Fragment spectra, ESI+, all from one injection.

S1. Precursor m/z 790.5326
783.5641 = 22
782.5894 = 14
782.5569 = 29
781.5511 = 17
780.5493 = 28
757.5671 = 8
757.5317 = 7
756.5378 = 12
732.5507 = 29
731.4630 = 46 [C40H69NaO8P+]
703.5955 = 5
703.5703 = 20
649.5192 = 9
649.5084 = 15
607.4698 = 59
604.5409 = 9
601.5044 = 4
404.3861 = 43 [C25H51NNaO+]
369.3521 = 100
184.0735 = 75
-> Best ion formula, uncertain: C43H78NNaO8P+. Likely class: Glycerophospholipids. RT 5.9 min.

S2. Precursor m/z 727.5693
727.5710 = 100 [C41H80N2O6P+ precursor]
709.5774 = 1
709.5517 = 1
668.4387 = 8
667.4530 = 1
544.4395 = 3
388.3579 = 2 [C26H46NO+]
184.0731 = 27 [C5H15NO4P+]
74.1000 = 1
-> C41H80N2O6P+; most likely C41H79N2O6P as [M+H]+. No structure assigned. RT 5.4 min.

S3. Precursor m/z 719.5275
719.5326 = 34 [C38H76N2O8P+ precursor]
578.5101 = 47
577.5013 = 10
576.5037 = 12
185.0760 = 5
184.0728 = 100 [C5H15NO4P+]
-> Best ion formula, uncertain: C38H76N2O8P+. RT 6.4 min.

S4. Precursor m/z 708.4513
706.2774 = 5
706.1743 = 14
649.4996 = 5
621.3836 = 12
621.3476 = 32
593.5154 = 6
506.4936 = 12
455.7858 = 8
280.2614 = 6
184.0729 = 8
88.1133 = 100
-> Fragments with one fitting formula: 88.1133 C5H14N+. Formula candidates: C35H66NO13+, score 0.24. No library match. RT 5.4 min.

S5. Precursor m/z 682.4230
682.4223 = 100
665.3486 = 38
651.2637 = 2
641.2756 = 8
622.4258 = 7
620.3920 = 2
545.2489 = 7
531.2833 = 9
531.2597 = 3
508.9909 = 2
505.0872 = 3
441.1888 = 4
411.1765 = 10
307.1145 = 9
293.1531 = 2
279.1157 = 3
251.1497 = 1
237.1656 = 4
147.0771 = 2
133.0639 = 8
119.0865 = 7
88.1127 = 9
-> Fragments with one fitting formula: 119.0865 C9H11+, 88.1127 C5H14N+. Formula: undetermined. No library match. RT 4.3 min.

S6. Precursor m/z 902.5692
902.5776 = 25 [C47H85NO13P+ precursor]
885.5415 = 16
625.5183 = 100
339.2899 = 5 [C21H39O3+]
-> C47H85NO13P+; most likely C47H81O13P as [M+NH4]+. No structure assigned. Likely class: Glycerophospholipids. RT 5.3 min.

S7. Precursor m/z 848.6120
831.5345 = 7
830.5919 = 85
830.5298 = 6
818.5667 = 4
790.5598 = 4
790.4936 = 8
789.5560 = 7
789.5000 = 100
788.5248 = 17 [C42H76O13+•]
771.5096 = 13
763.4666 = 5
750.5574 = 6 [C43H76NO9+]
719.4064 = 5
668.5421 = 8
665.5108 = 61
524.5070 = 8 [C33H66NO3+]
506.4939 = 72 [C33H64NO2+]
488.4831 = 10 [C33H62NO+]
250.2543 = 21 [C17H32N+]
184.0744 = 7
89.1215 = 4
88.1130 = 35 [C5H14N+]
-> The ion is C45H86NO13+. RT 5.5 min.

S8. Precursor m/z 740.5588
707.5480 = 4
705.2164 = 2
599.4998 = 100
598.5021 = 4
598.4854 = 3
314.2762 = 3
313.2745 = 5 [C19H37O3+]
184.0717 = 24
-> Best ion formula, uncertain: C42H79NO7P+. This scan alone may not settle the call. RT 5.9 min.

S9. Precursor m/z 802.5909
802.5922 = 82 [C44H85NO9P+ precursor]
784.5841 = 100 [C44H83NO8P+]
184.0733 = 22 [C5H15NO4P+]
-> Likely the lipid PC 36:2;O (C44H84NO9P, [M+H]+). This scan alone may not settle the call. RT 5.1 min.

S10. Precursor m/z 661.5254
661.5275 = 78 [C36H74N2O6P+ precursor]
643.5154 = 15 [C36H72N2O5P+]
600.4763 = 6 [C34H67NO5P+]
520.5099 = 100 [C34H66NO2+]
502.4986 = 41 [C34H64NO+]
280.2630 = 4 [C18H34NO+]
264.2704 = 13 [C18H34N+]
-> Likely the lipid PE-Cer 34:1;O2 (C36H73N2O6P, [M+H]+). RT 5.9 min.

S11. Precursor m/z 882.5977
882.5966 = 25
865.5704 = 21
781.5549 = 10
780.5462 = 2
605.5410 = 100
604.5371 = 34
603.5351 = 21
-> Best ion formula, uncertain: C45H87NO13P+. The selected precursor is its M+2 isotope peak. RT 5.8 min.

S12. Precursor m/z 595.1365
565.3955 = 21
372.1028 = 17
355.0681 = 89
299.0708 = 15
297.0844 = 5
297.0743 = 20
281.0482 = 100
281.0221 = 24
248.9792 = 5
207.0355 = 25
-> Formula candidates: C23H33O14P2+, score 0.10. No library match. RT 5.3 min.

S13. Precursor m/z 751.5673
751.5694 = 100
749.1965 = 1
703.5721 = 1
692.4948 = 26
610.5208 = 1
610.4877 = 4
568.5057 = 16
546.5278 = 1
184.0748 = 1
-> The ion is C41H81N2NaO6P+. RT 5.9 min.

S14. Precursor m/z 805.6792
805.6763 = 100 [C45H94N2O7P+ precursor]
800.6647 = 1
799.6761 = 1
796.6401 = 1
789.6189 = 1
788.6121 = 1
774.6672 = 1
762.5659 = 1
747.6074 = 1 [C41H84N2O7P+]
746.6141 = 1
622.6134 = 1 [C40H80NO3+]
622.4888 = 1
445.3274 = 1
414.2630 = 1
184.0733 = 21 [C5H15NO4P+]
-> Best ion formula, uncertain: C45H94N2O7P+. RT 7.4 min.

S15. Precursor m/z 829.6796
829.6769 = 100 [C47H94N2O7P+ precursor]
823.6714 = 1
822.6434 = 1
821.6411 = 2
811.7065 = 1
811.6766 = 1
771.6125 = 2
770.4883 = 1
667.6437 = 19 [C46H83O2+]
666.6310 = 2
649.6310 = 7 [C46H81O+]
648.6074 = 1
646.5040 = 1
631.6035 = 1
615.4930 = 1
408.3660 = 1
300.2939 = 1
283.2880 = 1
184.0737 = 16 [C5H15NO4P+]
-> A weak lead: SM 42:2;O3, C47H93N2O7P, [M+H]+. RT 7.6 min.

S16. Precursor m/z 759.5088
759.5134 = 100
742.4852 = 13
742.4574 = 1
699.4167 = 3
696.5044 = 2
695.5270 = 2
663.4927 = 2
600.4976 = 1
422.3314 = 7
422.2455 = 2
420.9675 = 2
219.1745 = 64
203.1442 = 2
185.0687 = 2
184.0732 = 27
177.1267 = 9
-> Mass differences fit NH3 to 742.4852. Formula candidates: C50H67N2O4+, score 0.09. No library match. RT 4.5 min.

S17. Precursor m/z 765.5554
756.5408 = 3
726.5519 = 3
725.5568 = 7
707.5404 = 43 [C42H76O6P+]
706.5387 = 7
624.5043 = 100
623.5076 = 3
580.5386 = 3
338.2803 = 5
337.2715 = 6
185.0752 = 3
184.0738 = 15 [C5H15NO4P+]
-> A weak lead: SM 38:6;O3, C43H77N2O7P, [M+H]+. RT 5.9 min.

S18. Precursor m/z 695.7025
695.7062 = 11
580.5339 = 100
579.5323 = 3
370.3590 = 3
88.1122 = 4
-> Likely inorganic or metal-containing ion. RT 8.2 min.

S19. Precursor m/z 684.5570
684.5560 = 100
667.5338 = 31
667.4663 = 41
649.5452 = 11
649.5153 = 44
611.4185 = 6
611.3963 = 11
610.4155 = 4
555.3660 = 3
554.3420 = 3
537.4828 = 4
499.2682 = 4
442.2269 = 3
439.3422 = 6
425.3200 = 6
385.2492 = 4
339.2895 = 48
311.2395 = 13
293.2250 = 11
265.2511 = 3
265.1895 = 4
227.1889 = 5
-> The ion is C43H74NO5+. RT 7.6 min.

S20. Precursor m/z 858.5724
858.5773 = 100 [C50H76N5O7+ precursor]
841.5009 = 1
841.4747 = 3
841.4476 = 1
800.5808 = 6 [C49H76N4O5+•]
800.5490 = 7
800.5093 = 1
799.5687 = 1
799.5399 = 1 [C48H71N4O6+]
798.5043 = 4 [C48H68N3O7+]
798.4516 = 1
785.3990 = 2
776.5402 = 2
685.0483 = 3
675.5437 = 1
624.5054 = 13
617.4387 = 1
596.9872 = 2
534.9698 = 1
184.0696 = 1
100.1131 = 2 [C6H14N+]
59.0623 = 2
-> Best ion formula, uncertain: C50H76N5O7+. This ion alone may not settle the call. RT 5.4 min.

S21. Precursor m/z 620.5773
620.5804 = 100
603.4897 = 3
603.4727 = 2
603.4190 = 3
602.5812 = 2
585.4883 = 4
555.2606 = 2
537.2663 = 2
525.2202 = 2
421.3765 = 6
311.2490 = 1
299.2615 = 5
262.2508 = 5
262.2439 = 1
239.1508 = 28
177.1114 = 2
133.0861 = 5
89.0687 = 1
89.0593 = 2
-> Fragments with one fitting formula: 89.0593 C4H9O2+. Formula candidates: C36H79NO4P+, score 0.10. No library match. RT 7.2 min.

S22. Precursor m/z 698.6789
680.6414 = 12
680.5752 = 5
663.5999 = 18
663.5657 = 7
662.6436 = 2
523.4628 = 6
467.3944 = 4
369.3510 = 100 [C27H45+]
309.0559 = 3
282.2824 = 20
149.1338 = 2
121.1045 = 3
88.1132 = 27
88.0769 = 8
-> Best ion formula, uncertain: C47H88NO2+. RT 8.2 min.

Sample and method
Organism or sample type: Rattus norvegicus
Study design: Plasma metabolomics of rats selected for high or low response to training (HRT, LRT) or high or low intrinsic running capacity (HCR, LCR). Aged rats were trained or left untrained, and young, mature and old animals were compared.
This injection: method: RP LC-QTOF; material: plasma
Dataset: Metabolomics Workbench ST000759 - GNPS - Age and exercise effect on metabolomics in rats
